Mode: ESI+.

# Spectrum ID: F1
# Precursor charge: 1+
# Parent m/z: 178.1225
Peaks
56.965=1
58.066=19 C3H8N+ dimethyliminium
59.073=2
73.029=6
88.022=1
91.054=10 C7H7+ (loss of C4H9NO)
105.034=2 C7H5O+ benzoyl
117.034=2
117.086=1
119.049=42 C8H7O+ (piece *CC(=O)c1ccccc1)
120.053=3
128.951=1
133.101=1
145.029=6
145.118=1
146.032=1
146.962=1
149.012=1
149.060=1
155.975=1
178.123=100 C11H16NO+ precursor
Annotation: Likely trimethyl(phenacyl)azanium, C[N+](C)(C)CC(=O)c1ccccc1 (C11H16NO, [M]+). A better scan would help confirm this. Elutes at 2.5 min.
Possible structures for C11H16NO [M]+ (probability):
trimethyl(phenacyl)azanium, C[N+](C)(C)CC(=O)c1ccccc1: 72%
something else: 28%

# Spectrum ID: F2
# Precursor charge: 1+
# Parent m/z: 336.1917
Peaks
70.065=4 C4H8N+
84.081=4 C5H10N+
86.097=59 C5H12N+
87.100=3
120.081=46
121.084=4
143.118=100 C7H15N2O+ (loss of C10H11NO3)
144.122=7
166.086=37 C9H12NO2+ (loss of C8H14N2O2)
167.090=4
171.113=19 C8H15N2O2+ (loss of C9H11NO2)
177.102=6 C10H13N2O+ (loss of C7H13NO3)
205.097=2
Annotation: [M+H]+ of C17H25N3O4; a weak lead is Gly-Leu-Phe, CC(C)CC(NC(=O)CN)C(=O)NC(Cc1ccccc1)C(=O)O or something close to it. Elutes at 2.5 min.
Possible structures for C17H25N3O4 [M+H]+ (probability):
Gly-Leu-Phe, CC(C)CC(NC(=O)CN)C(=O)NC(Cc1ccccc1)C(=O)O: 29%
Gly-Phe-Leu, CC(C)CC(NC(=O)C(Cc1ccccc1)NC(=O)CN)C(=O)O: 5%
Gly-Phe-Ile, CCC(C)C(NC(=O)C(Cc1ccccc1)NC(=O)CN)C(=O)O: 5%
Gly-Ile-Phe, CCC(C)C(NC(=O)CN)C(=O)NC(Cc1ccccc1)C(=O)O: 5%
something else: 56%

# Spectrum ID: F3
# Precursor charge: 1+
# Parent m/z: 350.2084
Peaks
69.070=5 C5H9+
70.066=22 C4H8N+
72.081=21 C4H10N+
84.081=23 C5H10N+
86.097=100 C5H12N+
87.100=5
116.071=10 C5H10NO2+
120.081=80
121.084=6
129.102=7
130.087=6 C6H12NO2+
132.102=10 C6H14NO2+
138.091=5 C8H12NO+
143.118=6 C7H15N2O+
157.134=72 C8H17N2O+ (loss of C10H11NO3)
158.118=12 C8H16NO2+ (loss of C10H12N2O2)
158.137=7
166.086=17 C9H12NO2+ (loss of C9H16N2O2)
167.034=8 C8H7O4+ (loss of C10H21N3)
180.102=13 C10H14NO2+ (loss of C8H14N2O2)
185.129=22 C9H17N2O2+ (loss of C9H11NO2)
191.118=21 C11H15N2O+ (loss of C7H13NO3)
196.097=10 C10H14NO3+ (loss of C8H14N2O)
203.139=6 C9H19N2O3+ (loss of C9H9NO)
214.108=8 C10H16NO4+ (loss of C8H12N2)
219.113=14 C12H15N2O2+ (loss of C6H13NO2)
291.206=19 C17H27N2O2+ (loss of CHNO2)
333.254=5
Annotation: Ion C18H28N3O4+, likely [M+H]+ of C18H27N3O4; structure open. Elutes at 2.6 min.
Possible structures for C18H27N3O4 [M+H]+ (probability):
Ala-Ile-Phe, CCC(C)C(NC(=O)C(C)N)C(=O)NC(Cc1ccccc1)C(=O)O: 8%
Leu-Ala-Phe, CC(C)CC(N)C(=O)NC(C)C(=O)NC(Cc1ccccc1)C(=O)O: 5%
something else: 87%

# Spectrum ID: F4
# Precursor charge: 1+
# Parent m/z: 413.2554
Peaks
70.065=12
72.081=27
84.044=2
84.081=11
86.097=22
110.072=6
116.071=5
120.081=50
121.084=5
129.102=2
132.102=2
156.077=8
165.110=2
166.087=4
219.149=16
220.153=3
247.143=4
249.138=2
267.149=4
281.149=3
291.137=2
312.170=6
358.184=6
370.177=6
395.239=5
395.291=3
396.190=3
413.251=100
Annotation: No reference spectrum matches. No confident formula. Low-mass fragments fit 116.071 C5H10NO2+, 86.097 C5H12N+, 84.081 C5H10N+, 72.081 C4H10N+, 70.065 C4H8N+. Possible markers: 86.097 (leucine or isoleucine immonium), 84.081 (lysine or pipecolate immonium), 70.065 (proline immonium). Elutes at 2.8 min.

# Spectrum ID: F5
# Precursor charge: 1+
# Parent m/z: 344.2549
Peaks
70.065=8 C4H8N+
72.081=58 C4H10N+
73.084=2
84.081=5 C5H10N+
86.097=100 C5H12N+
87.100=6
105.033=4
120.081=5
125.096=2
132.102=5 C6H14NO2+
163.075=6 C10H11O2+ (loss of C7H23N3O2)
185.165=88 C10H21N2O+ (loss of C7H13NO3)
186.168=11
204.066=4
213.160=36 C11H21N2O2+ (loss of C6H13NO2)
214.163=5
231.170=7 C11H23N2O3+ (loss of C6H11NO)
Annotation: [M+H]+ of C17H33N3O4; a weak lead is Val-Leu-Ile, CCC(C)C(NC(=O)C(CC(C)C)NC(=O)C(N)C(C)C)C(=O)O or something close to it. Elutes at 2.5 min.
Possible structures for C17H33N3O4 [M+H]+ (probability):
Val-Ile-Ile, CCC(C)C(NC(=O)C(NC(=O)C(N)C(C)C)C(C)CC)C(=O)O: 6%
Val-Ile-Leu, CCC(C)C(NC(=O)C(N)C(C)C)C(=O)NC(CC(C)C)C(=O)O: 4%
Val-Leu-Ile, CCC(C)C(NC(=O)C(CC(C)C)NC(=O)C(N)C(C)C)C(=O)O: 3%
something else: 87%

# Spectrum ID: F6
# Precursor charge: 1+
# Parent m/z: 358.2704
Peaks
69.070=2
86.097=100 C5H12N+
87.100=5
199.180=47 C11H23N2O+ (loss of C7H13NO3)
200.184=6
227.176=16 C12H23N2O2+ (loss of C6H13NO2)
228.179=2
245.186=5 C12H25N2O3+ (loss of C6H11NO)
Annotation: Ion C18H36N3O4+, likely [M+H]+ of C18H35N3O4; structure open. Elutes at 2.6 min.
Possible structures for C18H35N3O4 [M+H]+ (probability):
Leu-leu-leu, CC(C)CC(N)C(=O)NC(CC(C)C)C(=O)NC(CC(C)C)C(=O)O: 15%
Ile-Ile-Ile, CCC(C)C(N)C(=O)NC(C(=O)NC(C(=O)O)C(C)CC)C(C)CC: 4%
something else: 81%

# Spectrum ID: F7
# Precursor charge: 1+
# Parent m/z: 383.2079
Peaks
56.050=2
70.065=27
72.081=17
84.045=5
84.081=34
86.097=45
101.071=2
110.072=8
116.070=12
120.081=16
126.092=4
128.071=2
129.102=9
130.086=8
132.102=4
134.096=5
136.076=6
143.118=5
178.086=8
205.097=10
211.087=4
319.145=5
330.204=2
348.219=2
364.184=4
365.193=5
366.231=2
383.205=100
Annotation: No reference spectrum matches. Ranked ion formulas (unconfirmed): C21H27N4O3+, score 0.22. Low-mass fragments fit 134.096 C9H12N+, 116.070 C5H10NO2+, 86.097 C5H12N+, 84.081 C5H10N+, 84.045 C4H6NO+, 72.081 C4H10N+, 70.065 C4H8N+. Possible markers: 86.097 (leucine or isoleucine immonium), 84.081 (lysine or pipecolate immonium), 70.065 (proline immonium). Elutes at 2.5 min.

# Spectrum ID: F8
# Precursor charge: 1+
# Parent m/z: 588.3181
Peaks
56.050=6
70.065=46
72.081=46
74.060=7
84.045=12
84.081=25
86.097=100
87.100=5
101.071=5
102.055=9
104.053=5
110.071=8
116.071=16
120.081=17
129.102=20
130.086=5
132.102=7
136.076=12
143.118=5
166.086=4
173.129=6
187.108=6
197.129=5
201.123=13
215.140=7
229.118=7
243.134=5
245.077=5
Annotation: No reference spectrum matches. No confident formula. Low-mass fragments fit 116.071 C5H10NO2+, 102.055 C4H8NO2+, 101.071 C4H9N2O+, 86.097 C5H12N+, 84.081 C5H10N+, 84.045 C4H6NO+, 74.060 C3H8NO+, 72.081 C4H10N+, 70.065 C4H8N+, 56.050 C3H6N+. Possible markers: 86.097 (leucine or isoleucine immonium), 84.081 (lysine or pipecolate immonium), 70.065 (proline immonium). Elutes at 2.6 min.

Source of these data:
Species: Mus musculus
Acquired on: QExactive
Study design: Male DBA/2J mice were treated chronically with paroxetine, an SSRI antidepressant, or vehicle for two weeks. Fecal pellets were collected after 1 and 2 weeks to test how the drug changes the fecal metabolome, especially bile acids.
Time: 1 week
Material: feces
Strain: DBA/2J
Study: Mouse Paroxetine administration
Tags: fecal metabolome, paroxetine, mouse
MassIVE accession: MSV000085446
